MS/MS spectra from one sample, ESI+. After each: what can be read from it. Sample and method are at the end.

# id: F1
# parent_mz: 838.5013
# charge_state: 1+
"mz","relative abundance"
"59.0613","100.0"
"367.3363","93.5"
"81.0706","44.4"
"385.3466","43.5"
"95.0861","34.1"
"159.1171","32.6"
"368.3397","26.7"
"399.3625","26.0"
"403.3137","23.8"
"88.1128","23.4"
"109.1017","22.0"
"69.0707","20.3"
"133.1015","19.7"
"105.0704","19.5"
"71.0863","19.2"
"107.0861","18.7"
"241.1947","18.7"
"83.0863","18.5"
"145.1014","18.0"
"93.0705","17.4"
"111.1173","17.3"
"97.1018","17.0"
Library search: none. Formula: undetermined. By mass alone: 159.1171 C12H15+, 145.1014 C11H13+, 133.1015 C10H13+, 111.1173 C8H15+, 109.1017 C8H13+, 107.0861 C8H11+, 105.0704 C8H9+, 97.1018 C7H13+, 95.0861 C7H11+, 93.0705 C7H9+, 88.1128 C5H14N+, 83.0863 C6H11+, 81.0706 C6H9+, 71.0863 C5H11+, 69.0707 C5H9+, 59.0613 C2H7N2+. tR 12.1 min.

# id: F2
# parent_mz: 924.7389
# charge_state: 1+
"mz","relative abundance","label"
"74.0972","100.0","C4H12N+"
"577.5200","71.9","C37H69O4+"
"95.0862","53.9","C7H11+"
"81.0706","51.1","C6H9+"
"67.0550","44.4","C5H7+"
"615.4984","38.6","C39H67O5+"
"109.1017","36.4","C8H13+"
"83.0863","29.1","C6H11+"
"589.4841","27.5","C37H65O5+"
"69.0707","27.2","C5H9+"
"93.0706","26.3","C7H9+"
"71.0864","24.3","C5H11+"
"79.0550","20.5","C6H7+"
"277.2160","20.5","C18H29O2+"
"107.0860","18.7","C8H11+"
"578.5236","18.3",""
"97.1017","18.0","C7H13+"
"121.1016","17.5","C9H13+"
"135.1172","17.1","C10H15+"
"91.0549","17.1","C7H7+"
"651.4724","15.7",""
"625.4590","15.6",""
Ion formula probably C61H98NO5+. This ion alone may not settle the call. tR 12.1 min.

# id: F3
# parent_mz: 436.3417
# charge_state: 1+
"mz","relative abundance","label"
"149.0235","100.0","C8H5O3+"
"71.0863","16.4","C5H11+"
"167.0340","16.4","C8H7O4+"
"57.0708","6.7","C4H9+"
"279.1589","5.9","C16H23O4+"
"150.0266","4.1",""
Ion C26H46NO4+, likely [M+NH4]+ of C26H42O4; structure open. Class: Benzene and substituted derivatives. tR 12.1 min.
Chance of each structure for C26H42O4 [M+NH4]+: 0.11 Dinonyl phthalate, CCCCCCCCCOC(=O)c1ccccc1C(=O)OCCCCCCCCC; 0.05 Octyl decyl phthalate, CCCCCCCCCCOC(=O)c1ccccc1C(=O)OCCCCCCCC; 0.04 1-O-heptyl 2-O-undecyl benzene-1,2-dicarboxylate, CCCCCCCCCCCOC(=O)c1ccccc1C(=O)OCCCCCCC; 0.03 bis(2-ethylheptyl) benzene-1,2-dicarboxylate, CCCCCC(CC)COC(=O)c1ccccc1C(=O)OCC(CC)CCCCC; 0.77 other

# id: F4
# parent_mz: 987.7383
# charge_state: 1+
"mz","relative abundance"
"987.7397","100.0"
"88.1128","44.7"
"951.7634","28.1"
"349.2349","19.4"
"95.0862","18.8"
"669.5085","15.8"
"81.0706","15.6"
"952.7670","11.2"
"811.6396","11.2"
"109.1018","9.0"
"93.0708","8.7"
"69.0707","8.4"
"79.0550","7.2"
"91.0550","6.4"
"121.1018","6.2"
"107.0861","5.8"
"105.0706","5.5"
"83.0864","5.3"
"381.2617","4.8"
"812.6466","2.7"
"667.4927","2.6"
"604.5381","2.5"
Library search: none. Formula: undetermined. Mass differences fit HCl to 951.7634. By mass alone: 121.1018 C9H13+, 109.1018 C8H13+, 107.0861 C8H11+, 105.0706 C8H9+, 95.0862 C7H11+, 93.0708 C7H9+, 91.0550 C7H7+, 88.1128 C5H14N+, 83.0864 C6H11+, 81.0706 C6H9+, 79.0550 C6H7+, 69.0707 C5H9+. tR 12.1 min.

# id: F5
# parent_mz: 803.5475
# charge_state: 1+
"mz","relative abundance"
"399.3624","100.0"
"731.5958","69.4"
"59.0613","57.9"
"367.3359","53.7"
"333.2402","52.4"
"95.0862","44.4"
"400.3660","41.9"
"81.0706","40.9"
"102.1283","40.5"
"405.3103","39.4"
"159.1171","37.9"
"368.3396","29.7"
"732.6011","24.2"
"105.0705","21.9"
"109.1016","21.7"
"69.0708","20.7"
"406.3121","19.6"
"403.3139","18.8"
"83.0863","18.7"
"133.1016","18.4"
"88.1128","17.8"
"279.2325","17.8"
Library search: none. Formula: undetermined. By mass alone: 159.1171 C12H15+, 133.1016 C10H13+, 109.1016 C8H13+, 105.0705 C8H9+, 102.1283 C6H16N+, 95.0862 C7H11+, 88.1128 C5H14N+, 83.0863 C6H11+, 81.0706 C6H9+, 69.0708 C5H9+, 59.0613 C2H7N2+. tR 12.2 min.

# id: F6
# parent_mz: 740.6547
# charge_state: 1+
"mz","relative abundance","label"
"369.3520","100.0","C27H45+"
"81.0706","27.7","C6H9+"
"147.1170","25.6","C11H15+"
"59.0613","25.3",""
"161.1327","20.1","C12H17+"
"109.1019","19.8","C8H13+"
"370.3547","19.2",""
"95.0861","18.5","C7H11+"
"135.1170","17.3","C10H15+"
"123.1171","11.6","C9H15+"
"397.3837","11.2","C29H49+"
"121.1014","11.1","C9H13+"
"67.0551","10.8","C5H7+"
"133.1015","9.5","C10H13+"
"149.1329","9.2","C11H17+"
"83.0864","8.7","C6H11+"
"175.1486","8.6","C13H19+"
"69.0707","7.7","C5H9+"
"189.1641","7.2","C14H21+"
"105.0706","6.6","C8H9+"
"107.0862","6.5","C8H11+"
"119.0861","6.5","C9H11+"
Ion C48H86NO4+, likely [M+NH4]+ of C48H82O4; structure open. tR 12.2 min.

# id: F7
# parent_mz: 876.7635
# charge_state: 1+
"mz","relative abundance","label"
"261.2215","100.0","C18H29O+"
"95.0862","79.5","C7H11+"
"81.0706","73.5","C6H9+"
"549.4887","71.2","C35H65O4+"
"93.0705","59.4","C7H9+"
"67.0551","53.4","C5H7+"
"121.1016","47.1","C9H13+"
"571.4732","39.8",""
"827.7119","39.7","C53H95O6+"
"109.1018","38.0","C8H13+"
"69.0707","37.2","C5H9+"
"79.0550","37.1","C6H7+"
"107.0861","34.6","C8H11+"
"135.1170","33.9","C10H15+"
"243.2109","31.2","C18H27+"
"83.0862","31.0","C6H11+"
"71.0863","30.1","C5H11+"
"573.4897","28.5","C37H65O4+"
"149.1327","27.4","C11H17+"
"97.1017","24.6","C7H13+"
"599.5038","22.6",""
"85.1018","19.8","C6H13+"
Ion formula probably C54H102NO7+. tR 12.2 min.

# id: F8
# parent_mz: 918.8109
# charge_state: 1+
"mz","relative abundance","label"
"261.2214","100.0","C18H29O+"
"95.0861","88.6","C7H11+"
"81.0706","78.3","C6H9+"
"93.0705","70.0","C7H9+"
"67.0550","69.7","C5H7+"
"599.5040","68.8",""
"605.5503","58.8","C39H73O4+"
"601.5195","52.4","C39H69O4+"
"79.0550","49.2","C6H7+"
"883.7753","44.4","C57H103O6+"
"107.0860","43.8","C8H11+"
"121.1016","43.4","C9H13+"
"109.1016","40.4","C8H13+"
"243.2110","34.8","C18H27+"
"91.0549","33.8","C7H7+"
"135.1171","33.8","C10H15+"
"69.0707","33.6","C5H9+"
"83.0862","30.0","C6H11+"
"71.0863","29.1","C5H11+"
"97.1019","24.7","C7H13+"
"119.0859","24.6","C9H11+"
"71.0612","24.6",""
Ion C57H108NO7+, likely [M+NH4]+ of C57H104O7; structure open. tR 12.2 min.

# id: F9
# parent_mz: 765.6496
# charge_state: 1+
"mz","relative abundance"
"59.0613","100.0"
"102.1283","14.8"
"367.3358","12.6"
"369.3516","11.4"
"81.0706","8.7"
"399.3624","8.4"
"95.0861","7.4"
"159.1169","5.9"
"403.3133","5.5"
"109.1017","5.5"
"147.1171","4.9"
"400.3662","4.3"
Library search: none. Formula: undetermined. By mass alone: 159.1169 C12H15+, 109.1017 C8H13+, 102.1283 C6H16N+, 95.0861 C7H11+, 81.0706 C6H9+, 59.0613 C2H7N2+. tR 12.2 min.

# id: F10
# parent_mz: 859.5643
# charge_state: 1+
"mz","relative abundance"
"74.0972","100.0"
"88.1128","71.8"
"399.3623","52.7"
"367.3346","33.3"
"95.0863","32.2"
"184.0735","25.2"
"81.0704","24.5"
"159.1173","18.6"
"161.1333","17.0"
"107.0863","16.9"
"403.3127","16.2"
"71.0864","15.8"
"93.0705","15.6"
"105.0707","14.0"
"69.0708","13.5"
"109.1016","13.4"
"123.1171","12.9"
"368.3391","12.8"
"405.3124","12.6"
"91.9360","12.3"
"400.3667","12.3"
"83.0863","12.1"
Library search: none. Formula: undetermined. By mass alone: 161.1333 C12H17+, 159.1173 C12H15+, 123.1171 C9H15+, 109.1016 C8H13+, 107.0863 C8H11+, 105.0707 C8H9+, 95.0863 C7H11+, 93.0705 C7H9+, 88.1128 C5H14N+, 83.0863 C6H11+, 81.0704 C6H9+, 74.0972 C4H12N+, 71.0864 C5H11+, 69.0708 C5H9+. tR 12.2 min.

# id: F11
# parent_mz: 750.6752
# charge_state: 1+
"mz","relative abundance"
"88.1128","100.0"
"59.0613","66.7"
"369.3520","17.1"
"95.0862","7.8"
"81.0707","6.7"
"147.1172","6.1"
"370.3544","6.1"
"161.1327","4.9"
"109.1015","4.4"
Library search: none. Formula: undetermined. By mass alone: 147.1172 C11H15+, 95.0862 C7H11+, 88.1128 C5H14N+, 81.0707 C6H9+, 59.0613 C2H7N2+. tR 12.2 min.

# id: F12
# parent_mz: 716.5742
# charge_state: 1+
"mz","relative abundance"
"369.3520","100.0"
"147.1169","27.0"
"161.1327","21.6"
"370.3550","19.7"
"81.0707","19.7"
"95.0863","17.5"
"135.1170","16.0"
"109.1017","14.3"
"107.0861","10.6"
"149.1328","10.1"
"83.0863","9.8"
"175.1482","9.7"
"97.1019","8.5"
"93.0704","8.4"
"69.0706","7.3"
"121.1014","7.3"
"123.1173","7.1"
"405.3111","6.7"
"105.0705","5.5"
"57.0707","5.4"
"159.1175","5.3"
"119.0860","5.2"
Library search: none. Formula: undetermined. By mass alone: 161.1327 C12H17+, 159.1175 C12H15+, 149.1328 C11H17+, 147.1169 C11H15+, 135.1170 C10H15+, 123.1173 C9H15+, 121.1014 C9H13+, 119.0860 C9H11+, 109.1017 C8H13+, 107.0861 C8H11+, 105.0705 C8H9+, 97.1019 C7H13+, 95.0863 C7H11+, 93.0704 C7H9+, 83.0863 C6H11+, 81.0707 C6H9+, 69.0706 C5H9+, 57.0707 C4H9+. tR 12.2 min.

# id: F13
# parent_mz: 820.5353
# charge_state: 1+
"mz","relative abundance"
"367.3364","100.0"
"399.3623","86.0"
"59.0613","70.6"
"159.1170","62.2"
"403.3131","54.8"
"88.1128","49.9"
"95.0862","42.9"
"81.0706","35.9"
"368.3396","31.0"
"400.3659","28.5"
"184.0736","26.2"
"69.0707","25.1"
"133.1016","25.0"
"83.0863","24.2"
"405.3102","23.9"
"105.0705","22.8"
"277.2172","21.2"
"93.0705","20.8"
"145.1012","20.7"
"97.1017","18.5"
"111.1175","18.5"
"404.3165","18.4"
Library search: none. Formula: undetermined. By mass alone: 159.1170 C12H15+, 145.1012 C11H13+, 133.1016 C10H13+, 111.1175 C8H15+, 105.0705 C8H9+, 97.1017 C7H13+, 95.0862 C7H11+, 93.0705 C7H9+, 88.1128 C5H14N+, 83.0863 C6H11+, 81.0706 C6H9+, 69.0707 C5H9+, 59.0613 C2H7N2+. tR 12.2 min.

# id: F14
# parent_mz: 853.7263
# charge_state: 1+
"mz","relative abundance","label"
"853.7286","100.0","C53H98NaO6+ (precursor)"
"74.0972","72.6",""
"95.0861","49.2","C7H11+"
"81.0706","47.4","C6H9+"
"67.0550","33.1","C5H7+"
"597.4877","29.1","C37H66NaO4+"
"93.0705","27.7","C7H9+"
"109.1016","25.1","C8H13+"
"69.0707","23.1","C5H9+"
"71.0863","20.7","C5H11+"
"83.0862","20.1","C6H11+"
"121.1015","17.5","C9H13+"
"79.0550","17.4","C6H7+"
"107.0859","16.4","C8H11+"
"119.0858","15.2","C9H11+"
"105.0703","14.4","C8H9+"
"135.1169","13.5","C10H15+"
"147.1170","13.5","C11H15+"
"85.1018","12.8","C6H13+"
"97.1018","12.3","C7H13+"
"133.1014","12.1","C10H13+"
"145.1015","11.9","C11H13+"
Ion formula probably C53H98NaO6+. This scan alone may not settle the call. tR 12.2 min.

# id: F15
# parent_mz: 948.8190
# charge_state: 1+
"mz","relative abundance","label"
"102.1283","100.0",""
"81.0706","61.7","C6H9+"
"605.5505","61.7","C39H73O4+"
"67.0550","56.3","C5H7+"
"95.0861","55.8","C7H11+"
"615.4983","39.5",""
"277.2165","37.1","C18H29O2+"
"83.0862","35.9","C6H11+"
"617.5142","35.8","C39H69O5+"
"109.1017","35.7","C8H13+"
"93.0705","34.9","C7H9+"
"88.1127","31.6",""
"69.0707","30.3","C5H9+"
"79.0550","24.2","C6H7+"
"71.0863","24.2","C5H11+"
"97.1018","19.4","C7H13+"
"85.1019","19.3","C6H13+"
"121.1016","19.3","C9H13+"
"107.0860","18.5","C8H11+"
"91.0549","18.3","C7H7+"
"493.3886","16.5","C30H53O5+"
"135.1171","16.0","C10H15+"
Ion formula probably C58H110NO8+. tR 12.2 min.

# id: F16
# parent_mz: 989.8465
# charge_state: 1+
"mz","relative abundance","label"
"88.1128","100.0","C5H14N+"
"95.0861","36.9","C7H11+"
"81.0706","36.1","C6H9+"
"102.1282","26.5","C6H16N+"
"109.1016","19.6","C8H13+"
"69.0707","15.8","C5H9+"
"83.0863","15.2","C6H11+"
"881.7227","14.2",""
"123.1171","11.5","C9H15+"
"85.1019","11.2","C6H13+"
"882.7266","11.0",""
"621.4231","10.7","C35H59NO8+•"
"121.1015","10.6","C9H13+"
"97.1018","10.2","C7H13+"
"93.0703","10.1","C7H9+"
"953.7753","9.9",""
"349.2347","9.9","C16H33N2O6+"
"715.4279","9.7",""
"716.4339","8.4",""
"71.0863","8.2","C5H11+"
"622.4247","8.1",""
"79.0550","7.9","C6H7+"
Ion formula probably C60H113N2O8+. This ion alone may not settle the call. tR 12.2 min.

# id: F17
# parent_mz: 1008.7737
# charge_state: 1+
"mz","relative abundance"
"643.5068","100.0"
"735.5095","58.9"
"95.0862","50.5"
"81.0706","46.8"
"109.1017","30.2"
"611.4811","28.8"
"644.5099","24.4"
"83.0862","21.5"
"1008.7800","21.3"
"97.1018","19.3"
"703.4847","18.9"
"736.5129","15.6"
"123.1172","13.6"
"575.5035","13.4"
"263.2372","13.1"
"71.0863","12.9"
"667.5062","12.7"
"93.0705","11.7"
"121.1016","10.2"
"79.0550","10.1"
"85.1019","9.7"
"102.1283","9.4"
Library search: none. Formula: undetermined. By mass alone: 123.1172 C9H15+, 121.1016 C9H13+, 109.1017 C8H13+, 102.1283 C6H16N+, 97.1018 C7H13+, 95.0862 C7H11+, 93.0705 C7H9+, 85.1019 C6H13+, 83.0862 C6H11+, 81.0706 C6H9+, 79.0550 C6H7+, 71.0863 C5H11+. tR 12.2 min.

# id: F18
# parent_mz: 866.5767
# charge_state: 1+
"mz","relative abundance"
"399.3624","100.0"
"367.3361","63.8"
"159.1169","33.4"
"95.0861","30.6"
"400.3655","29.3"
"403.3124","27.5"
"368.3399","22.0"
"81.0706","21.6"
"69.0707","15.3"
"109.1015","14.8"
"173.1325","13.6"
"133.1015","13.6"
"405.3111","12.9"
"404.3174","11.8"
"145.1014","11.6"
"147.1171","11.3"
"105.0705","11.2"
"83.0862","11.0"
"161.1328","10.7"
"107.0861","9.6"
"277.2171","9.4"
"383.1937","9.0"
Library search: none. Formula: undetermined. By mass alone: 161.1328 C12H17+, 159.1169 C12H15+, 147.1171 C11H15+, 145.1014 C11H13+, 133.1015 C10H13+, 109.1015 C8H13+, 107.0861 C8H11+, 105.0705 C8H9+, 95.0861 C7H11+, 83.0862 C6H11+, 81.0706 C6H9+, 69.0707 C5H9+. tR 12.2 min.

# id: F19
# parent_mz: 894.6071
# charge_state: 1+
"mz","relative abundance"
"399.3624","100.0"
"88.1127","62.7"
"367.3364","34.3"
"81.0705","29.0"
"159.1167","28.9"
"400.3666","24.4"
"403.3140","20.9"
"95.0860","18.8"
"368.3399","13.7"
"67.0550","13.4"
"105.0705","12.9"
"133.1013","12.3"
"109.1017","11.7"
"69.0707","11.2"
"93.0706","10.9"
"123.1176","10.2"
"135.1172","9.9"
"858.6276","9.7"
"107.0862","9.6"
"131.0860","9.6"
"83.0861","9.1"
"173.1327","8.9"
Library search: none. Formula: undetermined. By mass alone: 173.1327 C13H17+, 135.1172 C10H15+, 133.1013 C10H13+, 131.0860 C10H11+, 123.1176 C9H15+, 109.1017 C8H13+, 107.0862 C8H11+, 105.0705 C8H9+, 95.0860 C7H11+, 93.0706 C7H9+, 88.1127 C5H14N+, 83.0861 C6H11+, 81.0705 C6H9+, 69.0707 C5H9+, 67.0550 C5H7+. tR 12.2 min.

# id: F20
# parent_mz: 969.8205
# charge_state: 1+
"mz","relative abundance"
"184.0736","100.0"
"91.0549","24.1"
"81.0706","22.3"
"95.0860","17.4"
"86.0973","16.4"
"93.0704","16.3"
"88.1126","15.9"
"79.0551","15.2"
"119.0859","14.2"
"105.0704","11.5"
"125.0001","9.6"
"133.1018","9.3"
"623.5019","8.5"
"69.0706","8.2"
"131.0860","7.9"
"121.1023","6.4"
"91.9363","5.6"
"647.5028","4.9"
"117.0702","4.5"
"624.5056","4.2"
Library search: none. Formula: undetermined. By mass alone: 133.1018 C10H13+, 131.0860 C10H11+, 121.1023 C9H13+, 119.0859 C9H11+, 105.0704 C8H9+, 95.0860 C7H11+, 93.0704 C7H9+, 91.0549 C7H7+, 88.1126 C5H14N+, 86.0973 C5H12N+, 81.0706 C6H9+, 79.0551 C6H7+, 69.0706 C5H9+. Commonly read as 91.0549 (benzyl or tropylium), though other structures fit. tR 12.2 min.

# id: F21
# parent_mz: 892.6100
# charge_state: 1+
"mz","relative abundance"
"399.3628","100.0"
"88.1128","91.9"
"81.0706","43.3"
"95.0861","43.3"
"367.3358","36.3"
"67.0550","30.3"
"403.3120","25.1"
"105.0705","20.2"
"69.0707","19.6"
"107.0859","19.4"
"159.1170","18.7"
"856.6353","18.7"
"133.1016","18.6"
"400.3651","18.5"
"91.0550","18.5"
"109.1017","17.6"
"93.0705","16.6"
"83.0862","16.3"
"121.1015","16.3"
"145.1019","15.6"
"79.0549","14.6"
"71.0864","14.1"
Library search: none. Formula: undetermined. Mass differences fit HCl to 856.6353. By mass alone: 159.1170 C12H15+, 145.1019 C11H13+, 133.1016 C10H13+, 121.1015 C9H13+, 109.1017 C8H13+, 107.0859 C8H11+, 105.0705 C8H9+, 95.0861 C7H11+, 93.0705 C7H9+, 91.0550 C7H7+, 88.1128 C5H14N+, 83.0862 C6H11+, 81.0706 C6H9+, 79.0549 C6H7+, 71.0864 C5H11+, 69.0707 C5H9+, 67.0550 C5H7+. Commonly read as 91.0550 (benzyl or tropylium), though other structures fit. tR 12.2 min.

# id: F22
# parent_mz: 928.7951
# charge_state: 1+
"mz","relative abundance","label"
"879.7443","100.0","C57H99O6+"
"81.0706","75.4","C6H9+"
"95.0861","69.4","C7H11+"
"67.0550","64.8","C5H7+"
"597.4881","47.2","C39H65O4+"
"93.0705","46.0","C7H9+"
"880.7485","42.0",""
"261.2215","40.6","C18H29O+"
"79.0550","39.3","C6H7+"
"121.1015","34.0","C9H13+"
"601.5191","33.9","C39H69O4+"
"109.1016","33.7","C8H13+"
"69.0707","30.5","C5H9+"
"135.1170","28.0","C10H15+"
"83.0862","27.3","C6H11+"
"107.0860","27.2","C8H11+"
"599.5027","24.3","C39H67O4+"
"243.2110","20.2","C18H27+"
"105.0703","19.6","C8H9+"
"91.0550","17.2","C7H7+"
"119.0859","16.7","C9H11+"
"149.1326","16.1","C11H17+"
Ion formula probably C58H106NO7+. tR 12.3 min.

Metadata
Species: Homo sapiens
Extract: chloroform/methanol (2:1)
Material: plasma
Data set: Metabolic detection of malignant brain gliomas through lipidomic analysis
